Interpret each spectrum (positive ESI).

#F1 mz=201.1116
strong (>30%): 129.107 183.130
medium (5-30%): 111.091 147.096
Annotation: Tentative composition C10H17O4+. This scan alone may not settle the call. Some main peaks are unassigned, so the spectrum may be mixed. tR 6.5 min.

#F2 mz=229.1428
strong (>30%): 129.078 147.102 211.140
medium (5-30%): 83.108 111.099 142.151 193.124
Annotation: Tentative composition C12H21O4+. This scan alone may not settle the call. Some main peaks are unassigned, so the spectrum may be mixed. tR 6.5 min.

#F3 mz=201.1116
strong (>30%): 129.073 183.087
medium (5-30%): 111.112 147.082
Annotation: Tentative composition C10H17O4+. This scan alone may not settle the call. Some main peaks are unassigned, so the spectrum may be mixed. tR 6.5 min.

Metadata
Sample origin: Homo sapiens
Mass spectrometer: LTQ Orbitrap Velos (Thermo Scientific)
Sample: material: maternal plasma
Study: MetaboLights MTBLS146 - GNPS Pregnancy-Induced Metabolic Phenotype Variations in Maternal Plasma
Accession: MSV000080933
